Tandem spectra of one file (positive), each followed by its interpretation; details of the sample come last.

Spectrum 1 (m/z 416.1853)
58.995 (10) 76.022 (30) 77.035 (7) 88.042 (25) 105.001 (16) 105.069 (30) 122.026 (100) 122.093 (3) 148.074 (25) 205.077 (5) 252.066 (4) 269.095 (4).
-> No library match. Tentative formulas, best first: C18H30N3O6S+ 0.19. Retention 1405 s.

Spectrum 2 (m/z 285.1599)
79.054 (11) [C6H7+] 103.051 (3) 105.069 (100) [C8H9+] 110.138 (2) 120.075 (13) 123.070 (2) 161.076 (6) 239.149 (5).
-> Likely formula C17H20N2O2 ([M+H]+, ion C17H21N2O2+). Confidence 0.86. Retention 1407 s.

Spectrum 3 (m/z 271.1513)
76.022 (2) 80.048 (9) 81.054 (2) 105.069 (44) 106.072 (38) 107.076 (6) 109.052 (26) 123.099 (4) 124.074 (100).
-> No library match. No confident formula. Retention 1413 s.

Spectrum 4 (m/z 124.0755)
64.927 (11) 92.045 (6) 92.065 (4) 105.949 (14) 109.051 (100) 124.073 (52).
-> Tentatively o-Anisidine, COc1ccccc1N (C7H9NO, [M+H]+). Confidence 0.51. Retention 1413 s.
Chance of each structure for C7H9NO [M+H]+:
- o-Anisidine, COc1ccccc1N (0.51)
- 5-methoxy-2-methylidene-3H-pyridine, C=C1CC=C(OC)C=N1 (0.07)
- 3-methoxycyclohexa-2,4-dien-1-imine, COC1=CC(=N)CC=C1 (0.03)
- other (0.39)

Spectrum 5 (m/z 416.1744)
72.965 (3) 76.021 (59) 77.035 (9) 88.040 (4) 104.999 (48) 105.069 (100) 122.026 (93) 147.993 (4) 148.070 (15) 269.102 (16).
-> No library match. No confident formula. Retention 1423 s.

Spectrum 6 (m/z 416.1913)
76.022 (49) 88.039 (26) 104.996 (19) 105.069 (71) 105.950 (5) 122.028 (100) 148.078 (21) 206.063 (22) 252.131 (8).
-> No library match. Tentative formulas, best first: C23H30NO4S+ 0.12. Fragments with one fitting formula: 88.039 C3H6NO2+. Retention 1425 s.

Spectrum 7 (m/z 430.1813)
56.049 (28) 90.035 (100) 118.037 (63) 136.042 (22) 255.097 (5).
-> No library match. Tentative formulas, best first: C22H28N3O4S+ 0.14. Fragments with one fitting formula: 56.049 C3H6N+. Retention 1433 s.

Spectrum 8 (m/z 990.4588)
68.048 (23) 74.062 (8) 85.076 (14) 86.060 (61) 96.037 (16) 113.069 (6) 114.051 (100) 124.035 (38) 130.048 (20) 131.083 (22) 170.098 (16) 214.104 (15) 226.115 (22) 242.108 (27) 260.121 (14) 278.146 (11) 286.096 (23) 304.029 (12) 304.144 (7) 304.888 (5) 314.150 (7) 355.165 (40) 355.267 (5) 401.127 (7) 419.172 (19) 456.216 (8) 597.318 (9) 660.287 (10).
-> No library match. No confident formula. Fragments with one fitting formula: 86.060 C4H8NO+, 85.076 C4H9N2+. Retention 1437 s.

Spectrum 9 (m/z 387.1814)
69.035 (6) 85.027 (41) [C4H5O2+] 93.065 (15) 105.071 (100) [C8H9+] 121.064 (84) [C8H9O+] 126.957 (11) 233.074 (26) 285.055 (18) 287.093 (80).
-> Ion formula probably C22H27O6+. A better scan would help confirm this. Confidence 0.86. Retention 1439 s.
Chance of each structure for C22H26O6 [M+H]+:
- Cc1ccc(Cc2cc3c(cc2C)COC32OC(CO)C(O)C(O)C2O)cc1 (0.30)
- other (0.70)

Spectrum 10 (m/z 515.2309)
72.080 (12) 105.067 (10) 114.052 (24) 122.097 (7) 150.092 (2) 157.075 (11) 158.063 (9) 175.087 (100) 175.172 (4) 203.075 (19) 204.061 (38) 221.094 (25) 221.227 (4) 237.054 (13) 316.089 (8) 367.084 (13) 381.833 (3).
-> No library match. No confident formula. Fragments with one fitting formula: 122.097 C8H12N+, 72.080 C4H10N+. Retention 1454 s.

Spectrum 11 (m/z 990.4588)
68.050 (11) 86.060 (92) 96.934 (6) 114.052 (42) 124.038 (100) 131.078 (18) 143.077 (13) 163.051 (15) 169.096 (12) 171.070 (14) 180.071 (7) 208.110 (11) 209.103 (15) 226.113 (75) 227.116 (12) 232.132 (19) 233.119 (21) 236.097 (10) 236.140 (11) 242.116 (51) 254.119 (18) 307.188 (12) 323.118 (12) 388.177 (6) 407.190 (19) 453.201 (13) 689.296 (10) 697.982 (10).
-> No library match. No confident formula. Fragments with one fitting formula: 86.060 C4H8NO+, 68.050 C4H6N+. Retention 1459 s.

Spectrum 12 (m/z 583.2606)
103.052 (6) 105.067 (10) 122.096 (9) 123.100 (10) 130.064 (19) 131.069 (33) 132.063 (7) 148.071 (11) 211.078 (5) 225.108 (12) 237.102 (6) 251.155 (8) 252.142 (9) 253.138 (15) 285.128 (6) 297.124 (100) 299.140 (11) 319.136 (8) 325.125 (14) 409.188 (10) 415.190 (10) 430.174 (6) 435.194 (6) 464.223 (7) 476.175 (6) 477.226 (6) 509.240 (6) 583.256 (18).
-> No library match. No confident formula. Fragments with one fitting formula: 132.063 C5H10NO3+, 122.096 C8H12N+. Retention 1464 s.

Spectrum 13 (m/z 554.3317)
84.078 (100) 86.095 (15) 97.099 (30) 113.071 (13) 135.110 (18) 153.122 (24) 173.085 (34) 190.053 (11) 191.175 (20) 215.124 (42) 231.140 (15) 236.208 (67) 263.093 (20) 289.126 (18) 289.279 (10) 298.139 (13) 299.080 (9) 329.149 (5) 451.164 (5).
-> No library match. No confident formula. Fragments with one fitting formula: 135.110 C5H15N2O2+, 113.071 C5H9N2O+, 97.099 C7H13+, 86.095 C5H12N+. Commonly read as 86.095 (leucine or isoleucine immonium), though other structures fit. Retention 1465 s.

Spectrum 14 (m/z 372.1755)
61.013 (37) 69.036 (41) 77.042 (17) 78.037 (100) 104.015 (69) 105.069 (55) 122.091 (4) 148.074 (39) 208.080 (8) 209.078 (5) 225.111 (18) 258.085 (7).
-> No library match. Tentative formulas, best first: C20H26N3O2S+ 0.32. Retention 1466 s.

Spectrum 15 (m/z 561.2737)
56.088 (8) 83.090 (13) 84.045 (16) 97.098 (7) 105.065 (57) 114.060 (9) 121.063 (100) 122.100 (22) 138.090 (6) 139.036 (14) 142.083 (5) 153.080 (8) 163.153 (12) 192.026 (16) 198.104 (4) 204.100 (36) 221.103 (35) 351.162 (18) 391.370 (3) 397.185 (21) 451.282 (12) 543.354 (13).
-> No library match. No confident formula. Fragments with one fitting formula: 163.153 C6H19N4O+, 84.045 C4H6NO+. Commonly read as 84.045 (glutamate or glutamine fragment), though other structures fit. Retention 1481 s.

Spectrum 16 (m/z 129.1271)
55.937 (9) 56.937 (18) 69.070 (100) [C5H9+] 70.978 (7) 73.063 (8) [C4H9O+] 85.099 (6) [C6H13+] 88.073 (42) 111.109 (5) 129.126 (53) [C8H17O+ (precursor)].
-> Likely formula C8H16O ([M+H]+, ion C8H17O+). A better scan would help confirm this. Confidence 0.92. Retention 1484 s.

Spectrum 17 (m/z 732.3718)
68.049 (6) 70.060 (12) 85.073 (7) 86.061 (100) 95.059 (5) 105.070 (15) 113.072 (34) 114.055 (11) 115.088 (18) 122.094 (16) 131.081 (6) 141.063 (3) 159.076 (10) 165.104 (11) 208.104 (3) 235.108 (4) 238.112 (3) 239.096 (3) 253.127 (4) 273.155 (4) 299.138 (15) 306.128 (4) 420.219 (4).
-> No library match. No confident formula. Fragments with one fitting formula: 113.072 C5H9N2O+, 86.061 C4H8NO+. Retention 1485 s.

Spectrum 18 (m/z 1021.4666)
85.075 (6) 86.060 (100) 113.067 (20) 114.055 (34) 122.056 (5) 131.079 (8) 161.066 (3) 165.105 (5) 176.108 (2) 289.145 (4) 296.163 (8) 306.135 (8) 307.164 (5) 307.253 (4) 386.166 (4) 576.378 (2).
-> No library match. No confident formula. Fragments with one fitting formula: 114.055 C5H8NO2+, 86.060 C4H8NO+, 85.075 C4H9N2+. Retention 1495 s.

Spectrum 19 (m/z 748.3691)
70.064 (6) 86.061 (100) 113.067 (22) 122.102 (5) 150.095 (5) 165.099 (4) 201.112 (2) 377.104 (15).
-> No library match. No confident formula. Fragments with one fitting formula: 86.061 C4H8NO+, 70.064 C4H8N+. Retention 1496 s.

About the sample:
Organism or sample type: Streptomyces sp.
Mass spectrometer: 6530A Q-TOF LC/MS
Strain: KL118A
Latitude and longitude as deposited: 18.06 N, 89.48 W
Dataset: Mexican Actinobacterial Isolates
